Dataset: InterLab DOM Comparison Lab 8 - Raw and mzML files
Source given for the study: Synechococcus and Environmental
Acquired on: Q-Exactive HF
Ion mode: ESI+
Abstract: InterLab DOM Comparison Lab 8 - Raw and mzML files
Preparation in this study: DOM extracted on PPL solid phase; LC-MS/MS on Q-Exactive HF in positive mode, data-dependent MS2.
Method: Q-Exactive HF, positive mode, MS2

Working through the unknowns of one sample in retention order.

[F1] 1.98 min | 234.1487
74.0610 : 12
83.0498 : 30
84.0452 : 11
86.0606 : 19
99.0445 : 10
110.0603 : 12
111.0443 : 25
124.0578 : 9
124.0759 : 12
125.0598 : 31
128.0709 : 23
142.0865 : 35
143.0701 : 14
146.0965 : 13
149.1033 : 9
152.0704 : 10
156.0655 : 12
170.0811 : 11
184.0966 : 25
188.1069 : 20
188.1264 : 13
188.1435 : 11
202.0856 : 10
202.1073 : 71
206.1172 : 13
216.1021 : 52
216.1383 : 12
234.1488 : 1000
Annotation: Neutral losses: H2O to 216.1383, C2H4 to 206.1172, CH2O2 to 188.1435, C2H6O to 188.1069. Ion formula probably C14H20NO2+. (p = 0.81)

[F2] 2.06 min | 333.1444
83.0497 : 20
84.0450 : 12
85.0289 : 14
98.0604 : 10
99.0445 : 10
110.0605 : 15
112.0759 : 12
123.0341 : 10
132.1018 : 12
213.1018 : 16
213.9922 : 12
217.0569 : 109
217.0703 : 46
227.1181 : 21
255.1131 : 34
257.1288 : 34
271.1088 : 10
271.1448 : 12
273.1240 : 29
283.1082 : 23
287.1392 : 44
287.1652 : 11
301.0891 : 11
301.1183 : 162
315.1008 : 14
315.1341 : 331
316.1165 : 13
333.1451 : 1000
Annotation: Neutral losses: H2O to 315.1341, CH4O to 301.1183, CH2O2 to 287.1392. C17H21N2O5+; most likely C17H20N2O5 as [M+H]+. No structure assigned. (p = 0.84)

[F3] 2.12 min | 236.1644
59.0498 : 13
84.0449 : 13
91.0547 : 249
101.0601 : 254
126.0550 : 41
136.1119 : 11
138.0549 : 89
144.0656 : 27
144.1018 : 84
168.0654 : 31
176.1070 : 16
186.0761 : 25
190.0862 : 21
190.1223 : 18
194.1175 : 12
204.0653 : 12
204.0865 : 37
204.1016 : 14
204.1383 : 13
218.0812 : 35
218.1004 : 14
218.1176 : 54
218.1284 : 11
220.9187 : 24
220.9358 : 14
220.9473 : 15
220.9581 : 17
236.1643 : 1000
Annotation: Ion formula C14H22NO2+; adduct and structure open. (p = 0.99).
Ranked candidates: benzyl-(4-methoxy-4-oxobutyl)-dimethylazanium, COC(=O)CCC[N+](C)(C)Cc1ccccc1 as [M]+: 0.24 | 5-(1-phenylpropan-2-ylamino)pentanoic acid, CC(Cc1ccccc1)NCCCCC(=O)O as [M+H]+: 0.05 | something else: 0.71

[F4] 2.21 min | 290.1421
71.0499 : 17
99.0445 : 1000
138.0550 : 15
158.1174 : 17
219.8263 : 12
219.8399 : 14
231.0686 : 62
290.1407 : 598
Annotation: By mass alone: 99.0445 C5H7O2+. Formula candidates: C13H24NO4S+ (81% of fragment height). Top candidate: [M+H]+ of C13H23NO4S.

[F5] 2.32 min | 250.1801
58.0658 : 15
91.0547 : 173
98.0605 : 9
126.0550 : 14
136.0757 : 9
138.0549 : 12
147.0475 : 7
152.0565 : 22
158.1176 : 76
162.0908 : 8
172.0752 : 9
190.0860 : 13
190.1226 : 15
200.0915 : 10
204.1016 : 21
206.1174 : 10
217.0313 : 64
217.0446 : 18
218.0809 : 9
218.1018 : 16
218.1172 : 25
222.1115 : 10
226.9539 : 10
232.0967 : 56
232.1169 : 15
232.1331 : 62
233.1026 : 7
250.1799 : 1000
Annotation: Ion formula C15H24NO2+; adduct and structure open.

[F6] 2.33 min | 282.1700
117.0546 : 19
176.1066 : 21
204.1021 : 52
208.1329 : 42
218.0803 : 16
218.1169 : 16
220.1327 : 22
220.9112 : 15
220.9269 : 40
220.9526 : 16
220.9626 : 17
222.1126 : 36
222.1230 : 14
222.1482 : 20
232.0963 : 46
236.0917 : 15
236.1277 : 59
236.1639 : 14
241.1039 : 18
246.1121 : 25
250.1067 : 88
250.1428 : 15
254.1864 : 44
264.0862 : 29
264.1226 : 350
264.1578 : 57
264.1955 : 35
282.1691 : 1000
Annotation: Neutral losses: C2H6O to 236.1277. C15H24NO4+; most likely C15H23NO4 as [M+H]+. No structure assigned.

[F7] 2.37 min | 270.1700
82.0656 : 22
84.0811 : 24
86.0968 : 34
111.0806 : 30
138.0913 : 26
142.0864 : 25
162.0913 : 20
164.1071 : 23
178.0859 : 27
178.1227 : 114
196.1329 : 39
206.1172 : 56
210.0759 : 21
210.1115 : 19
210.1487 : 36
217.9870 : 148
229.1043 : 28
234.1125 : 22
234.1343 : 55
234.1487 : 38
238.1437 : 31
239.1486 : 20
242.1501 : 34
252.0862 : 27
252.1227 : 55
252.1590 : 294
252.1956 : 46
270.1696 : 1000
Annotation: Neutral losses: H2O to 252.1590, CH4O to 238.1437, 2 H2O to 234.1487, C2H4O2 to 210.1487. C14H24NO4+; most likely C14H23NO4 as [M+H]+. No structure assigned. (p = 0.78)

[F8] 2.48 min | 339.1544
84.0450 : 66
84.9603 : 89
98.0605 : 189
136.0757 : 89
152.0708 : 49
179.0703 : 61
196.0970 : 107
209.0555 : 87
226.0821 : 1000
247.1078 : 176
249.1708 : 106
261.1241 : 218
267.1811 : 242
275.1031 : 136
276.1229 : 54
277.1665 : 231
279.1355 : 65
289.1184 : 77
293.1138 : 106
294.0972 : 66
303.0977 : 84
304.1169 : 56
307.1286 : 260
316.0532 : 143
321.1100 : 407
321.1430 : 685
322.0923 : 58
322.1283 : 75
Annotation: Neutral losses: CH4O to 307.1286, C2H6O to 293.1138. Ion formula C16H23N2O6+; adduct and structure open. Another ion of the same compound would help confirm this.

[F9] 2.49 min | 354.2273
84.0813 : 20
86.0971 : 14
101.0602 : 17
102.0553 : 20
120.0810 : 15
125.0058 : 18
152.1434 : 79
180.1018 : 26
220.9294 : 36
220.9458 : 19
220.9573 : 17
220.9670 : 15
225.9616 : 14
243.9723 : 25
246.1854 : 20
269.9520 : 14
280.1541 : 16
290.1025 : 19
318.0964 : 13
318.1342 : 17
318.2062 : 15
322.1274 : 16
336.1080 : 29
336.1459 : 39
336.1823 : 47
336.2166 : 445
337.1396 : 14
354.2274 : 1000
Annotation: Neutral losses: H2O to 336.2166. C19H32NO5+; most likely C19H31NO5 as [M+H]+. No structure assigned. (p = 0.81)

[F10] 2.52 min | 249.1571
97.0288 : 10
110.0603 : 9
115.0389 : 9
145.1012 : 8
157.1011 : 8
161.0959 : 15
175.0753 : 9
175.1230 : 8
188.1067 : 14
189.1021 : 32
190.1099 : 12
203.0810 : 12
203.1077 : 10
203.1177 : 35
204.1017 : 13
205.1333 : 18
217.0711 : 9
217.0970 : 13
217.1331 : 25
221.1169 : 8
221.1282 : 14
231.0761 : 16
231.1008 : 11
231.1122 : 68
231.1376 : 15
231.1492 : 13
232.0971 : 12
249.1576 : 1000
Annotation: Ion formula C12H22N2NaO2+; adduct and structure open. Another ion of the same compound would help confirm this.

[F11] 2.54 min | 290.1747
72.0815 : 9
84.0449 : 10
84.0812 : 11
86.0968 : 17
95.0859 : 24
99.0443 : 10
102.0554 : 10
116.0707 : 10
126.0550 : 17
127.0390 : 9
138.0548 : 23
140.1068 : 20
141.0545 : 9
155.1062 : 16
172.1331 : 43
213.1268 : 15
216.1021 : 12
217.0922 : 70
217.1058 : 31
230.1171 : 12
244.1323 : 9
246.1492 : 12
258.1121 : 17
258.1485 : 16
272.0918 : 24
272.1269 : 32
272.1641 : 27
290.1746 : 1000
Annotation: Neutral losses: H2O to 272.1641, CH4O to 258.1485. Ion formula probably C17H24NO3+. (p = 0.85)

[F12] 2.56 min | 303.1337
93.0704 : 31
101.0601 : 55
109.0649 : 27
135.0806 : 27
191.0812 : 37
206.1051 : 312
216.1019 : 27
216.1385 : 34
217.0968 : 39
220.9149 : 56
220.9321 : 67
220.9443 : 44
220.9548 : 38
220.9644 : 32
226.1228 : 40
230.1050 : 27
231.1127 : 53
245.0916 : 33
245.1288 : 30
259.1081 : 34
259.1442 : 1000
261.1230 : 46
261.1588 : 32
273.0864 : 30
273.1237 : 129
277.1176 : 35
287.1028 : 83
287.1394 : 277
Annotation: Neutral losses: CH2O to 273.1237, CO2 to 259.1442. Ion formula probably C16H19N2O4+. (p = 0.59)

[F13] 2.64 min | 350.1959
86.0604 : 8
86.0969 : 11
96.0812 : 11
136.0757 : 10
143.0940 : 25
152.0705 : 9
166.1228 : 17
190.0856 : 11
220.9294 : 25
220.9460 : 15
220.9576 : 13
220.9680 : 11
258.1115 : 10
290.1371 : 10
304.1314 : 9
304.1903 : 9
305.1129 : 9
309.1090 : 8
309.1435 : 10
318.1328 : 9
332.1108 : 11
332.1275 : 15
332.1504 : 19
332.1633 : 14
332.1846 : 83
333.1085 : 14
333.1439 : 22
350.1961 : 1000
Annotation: Neutral losses: CH2O2 to 304.1903. Ion formula probably C19H28NO5+.

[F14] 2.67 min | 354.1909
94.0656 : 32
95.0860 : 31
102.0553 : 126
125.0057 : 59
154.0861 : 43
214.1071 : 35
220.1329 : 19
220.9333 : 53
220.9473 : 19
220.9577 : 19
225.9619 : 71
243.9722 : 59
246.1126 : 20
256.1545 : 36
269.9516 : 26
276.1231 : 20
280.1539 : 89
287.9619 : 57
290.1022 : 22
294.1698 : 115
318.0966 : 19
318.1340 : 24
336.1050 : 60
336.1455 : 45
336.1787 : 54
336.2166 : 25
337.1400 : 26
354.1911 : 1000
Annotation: Neutral losses: C2H4O2 to 294.1698. Ion formula probably C18H28NO6+.

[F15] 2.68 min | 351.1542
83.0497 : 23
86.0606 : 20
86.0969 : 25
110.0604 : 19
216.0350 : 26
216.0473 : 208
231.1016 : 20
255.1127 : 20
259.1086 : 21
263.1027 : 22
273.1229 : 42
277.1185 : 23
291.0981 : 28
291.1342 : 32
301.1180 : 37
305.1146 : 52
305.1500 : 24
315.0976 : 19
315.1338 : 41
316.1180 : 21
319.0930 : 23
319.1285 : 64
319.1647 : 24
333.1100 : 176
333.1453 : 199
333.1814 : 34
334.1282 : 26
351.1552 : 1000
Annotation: Neutral losses: H2O to 333.1453, CH4O to 319.1285, 2 H2O to 315.1338, C2H4O2 to 291.1342. Ion formula probably C17H23N2O6+. A better scan would help confirm this. (p = 0.71)

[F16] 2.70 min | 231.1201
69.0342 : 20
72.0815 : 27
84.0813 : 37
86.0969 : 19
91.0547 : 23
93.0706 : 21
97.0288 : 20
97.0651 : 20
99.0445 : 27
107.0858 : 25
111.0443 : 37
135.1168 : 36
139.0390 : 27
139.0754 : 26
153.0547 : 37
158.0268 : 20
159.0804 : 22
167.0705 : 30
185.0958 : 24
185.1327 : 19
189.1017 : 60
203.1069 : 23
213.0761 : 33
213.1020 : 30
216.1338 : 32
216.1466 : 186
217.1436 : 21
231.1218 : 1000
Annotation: By mass alone: 107.0858 C8H11+, 91.0547 C7H7+, 86.0969 C5H12N+, 84.0813 C5H10N+.

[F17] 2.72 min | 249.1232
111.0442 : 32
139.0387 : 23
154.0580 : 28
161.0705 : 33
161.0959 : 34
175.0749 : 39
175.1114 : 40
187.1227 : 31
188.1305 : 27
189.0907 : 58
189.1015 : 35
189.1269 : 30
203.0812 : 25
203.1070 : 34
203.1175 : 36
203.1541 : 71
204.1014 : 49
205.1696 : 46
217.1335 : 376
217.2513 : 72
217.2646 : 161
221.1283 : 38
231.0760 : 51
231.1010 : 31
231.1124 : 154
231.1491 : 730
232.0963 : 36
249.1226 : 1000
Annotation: Neutral losses: H2O to 231.1124. Ion formula probably C13H17N2O3+.

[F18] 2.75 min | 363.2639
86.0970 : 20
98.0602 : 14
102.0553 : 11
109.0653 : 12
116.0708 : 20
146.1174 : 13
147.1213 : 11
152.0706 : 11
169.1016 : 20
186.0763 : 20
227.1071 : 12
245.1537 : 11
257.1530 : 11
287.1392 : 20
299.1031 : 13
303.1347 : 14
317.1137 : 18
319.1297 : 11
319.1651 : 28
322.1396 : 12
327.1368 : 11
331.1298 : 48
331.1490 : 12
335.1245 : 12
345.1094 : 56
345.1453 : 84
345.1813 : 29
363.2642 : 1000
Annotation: By mass alone: 152.0706 C8H10NO2+, 146.1174 C7H16NO2+, 116.0708 C5H10NO2+, 109.0653 C7H9O+, 102.0553 C4H8NO2+, 98.0602 C5H8NO+, 86.0970 C5H12N+.

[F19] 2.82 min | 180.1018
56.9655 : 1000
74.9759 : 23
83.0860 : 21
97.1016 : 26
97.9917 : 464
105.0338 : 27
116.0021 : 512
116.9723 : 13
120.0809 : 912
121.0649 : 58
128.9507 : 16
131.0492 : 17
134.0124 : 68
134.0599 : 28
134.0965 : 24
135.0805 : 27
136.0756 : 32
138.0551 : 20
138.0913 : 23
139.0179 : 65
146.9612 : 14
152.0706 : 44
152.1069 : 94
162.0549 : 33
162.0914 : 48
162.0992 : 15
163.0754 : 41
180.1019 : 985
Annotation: Neutral losses: C2H4O2 to 120.0809. C10H14NO2+; most likely C10H13NO2 as [M+H]+. No structure assigned.
